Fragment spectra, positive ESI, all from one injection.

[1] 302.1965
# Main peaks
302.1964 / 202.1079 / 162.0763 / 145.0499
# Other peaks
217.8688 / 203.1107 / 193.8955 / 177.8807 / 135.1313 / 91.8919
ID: Assigned ions: 202.1079 C9H16NO4+, 162.0763 C6H12NO4+, 145.0499 C6H9O4+. Likely CC1(C)CC(O)CC(C)(C)N1CCOC(=O)CCC(=O)O (C15H27NO5, [M+H]+). RT = 36 s.
Structure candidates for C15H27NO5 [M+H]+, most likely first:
- CC1(C)CC(O)CC(C)(C)N1CCOC(=O)CCC(=O)O 71%
- none of these 29%

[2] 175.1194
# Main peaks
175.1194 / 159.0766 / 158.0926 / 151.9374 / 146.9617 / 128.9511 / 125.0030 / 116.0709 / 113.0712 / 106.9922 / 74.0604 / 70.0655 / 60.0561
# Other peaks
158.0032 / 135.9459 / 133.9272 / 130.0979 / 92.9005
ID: Fragments: 116.0709 C5H10NO2+, 74.0604 C3H8NO+, 70.0655 C4H8N+. Likely Arginine, NC(N)=NCCCC(N)C(=O)O (C6H14N4O2, [M+H]+). RT = 38 s

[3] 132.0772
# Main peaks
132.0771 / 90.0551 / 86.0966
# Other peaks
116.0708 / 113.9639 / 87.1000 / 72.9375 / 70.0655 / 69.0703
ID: Ion formula C4H10N3O2+; adduct and structure open. Much of the strong signal is not assigned to this ion. RT = 39 s

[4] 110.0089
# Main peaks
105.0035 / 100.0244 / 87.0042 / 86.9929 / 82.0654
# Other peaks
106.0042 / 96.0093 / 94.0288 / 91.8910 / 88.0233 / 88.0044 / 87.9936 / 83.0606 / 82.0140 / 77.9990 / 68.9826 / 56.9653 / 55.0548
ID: Likely magnesium adduct ion: MgC3H4NO2+. RT = 40 s

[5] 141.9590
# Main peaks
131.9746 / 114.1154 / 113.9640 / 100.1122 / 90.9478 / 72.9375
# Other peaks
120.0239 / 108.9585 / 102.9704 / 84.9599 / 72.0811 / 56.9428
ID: Reads as inorganic or metal-containing ion. RT = 40 s

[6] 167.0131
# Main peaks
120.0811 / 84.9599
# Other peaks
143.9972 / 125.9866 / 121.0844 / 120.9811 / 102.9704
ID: Likely calcium adduct ion: CaC5H7N2O2+. RT = 41 s

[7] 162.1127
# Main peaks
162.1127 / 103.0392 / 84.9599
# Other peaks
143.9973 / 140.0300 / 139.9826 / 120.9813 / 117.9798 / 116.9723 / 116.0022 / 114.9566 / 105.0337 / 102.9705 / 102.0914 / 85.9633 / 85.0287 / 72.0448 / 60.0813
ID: Ion formula C7H16NO3+; adduct and structure open. RT = 41 s

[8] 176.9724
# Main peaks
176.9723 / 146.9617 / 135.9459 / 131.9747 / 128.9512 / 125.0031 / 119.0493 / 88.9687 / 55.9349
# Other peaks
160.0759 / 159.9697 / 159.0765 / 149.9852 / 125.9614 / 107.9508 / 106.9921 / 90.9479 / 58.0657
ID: Reads as inorganic or metal-containing ion. RT = 43 s

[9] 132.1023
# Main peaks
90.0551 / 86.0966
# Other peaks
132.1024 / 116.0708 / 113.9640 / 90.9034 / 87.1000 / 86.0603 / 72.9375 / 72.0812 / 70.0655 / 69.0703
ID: Fragment formulas: 116.0708 C5H10NO2+, 90.0551 C3H8NO2+, 86.0966 C5H12N+, 70.0655 C4H8N+. [M+H]+ of C6H13NO2; a weak lead is Leucine, CC(C)CC(N)C(=O)O or something close to it. Likely class: Carboxylic acids and derivatives. RT = 44 s.
Structure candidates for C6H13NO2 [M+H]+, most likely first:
- Leucine, CC(C)CC(N)C(=O)O 68%
- Isoleucine, CCC(C)C(N)C(=O)O 3%
- none of these 29%

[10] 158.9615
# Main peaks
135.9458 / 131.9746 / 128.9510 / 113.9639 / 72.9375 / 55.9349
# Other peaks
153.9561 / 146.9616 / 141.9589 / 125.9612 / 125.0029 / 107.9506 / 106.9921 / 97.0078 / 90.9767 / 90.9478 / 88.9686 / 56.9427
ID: Reads as inorganic or metal-containing ion. RT = 46 s

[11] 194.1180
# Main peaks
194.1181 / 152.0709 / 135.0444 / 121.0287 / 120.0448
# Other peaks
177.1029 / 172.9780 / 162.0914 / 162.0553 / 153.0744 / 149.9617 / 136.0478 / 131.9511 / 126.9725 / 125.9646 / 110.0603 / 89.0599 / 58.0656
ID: C11H16NO2+; most likely C11H15NO2 as [M+H]+. No structure assigned. RT = 49 s.
Structure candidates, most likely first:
- isoproterenol, CC(C)NCC(O)c1ccc(O)c(O)c1 as [M+H-H2O]+ 13%
- methyl 4-propan-2-yloxybenzenecarboximidate, COC(=N)c1ccc(OC(C)C)cc1 as [M+H]+ 4%
- 1,3-Benzodioxolylbutanamine, CCC(N)Cc1ccc2c(c1)OCO2 as [M+H]+ 3%
- none of these 80%

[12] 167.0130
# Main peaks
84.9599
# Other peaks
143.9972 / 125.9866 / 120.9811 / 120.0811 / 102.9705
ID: Likely calcium adduct ion: CaC5H7N2O2+. RT = 52 s

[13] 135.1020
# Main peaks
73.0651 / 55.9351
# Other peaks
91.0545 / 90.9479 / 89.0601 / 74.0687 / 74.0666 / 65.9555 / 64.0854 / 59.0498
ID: Assigned ions: 89.0601 C4H9O2+, 73.0651 C4H9O+, 59.0498 C3H7O+. Likely 2-(2-Ethoxyethoxy)ethanol, CCOCCOCCO (C6H14O3, [M+H]+). Likely class: Organooxygen compounds. RT = 52 s.
Structure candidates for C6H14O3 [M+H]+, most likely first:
- 2-(2-Ethoxyethoxy)ethanol, CCOCCOCCO 81%
- none of these 19%

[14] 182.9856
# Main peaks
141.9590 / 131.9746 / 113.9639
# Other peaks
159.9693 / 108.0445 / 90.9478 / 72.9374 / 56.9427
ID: Reads as inorganic or metal-containing ion. RT = 53 s

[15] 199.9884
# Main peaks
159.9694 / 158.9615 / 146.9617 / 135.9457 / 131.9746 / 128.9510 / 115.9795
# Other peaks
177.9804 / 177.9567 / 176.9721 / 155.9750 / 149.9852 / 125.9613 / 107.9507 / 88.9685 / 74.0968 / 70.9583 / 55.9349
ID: Reads as inorganic or metal-containing ion. RT = 53 s

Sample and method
Organism or sample type: Homo sapiens
Acquired on: Q Exactive
Study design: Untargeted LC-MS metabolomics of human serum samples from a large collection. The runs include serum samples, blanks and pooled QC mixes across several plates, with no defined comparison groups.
Sample: material: serum
Project: U19 T1000 Serum Untargeted Metabolomics
Keywords: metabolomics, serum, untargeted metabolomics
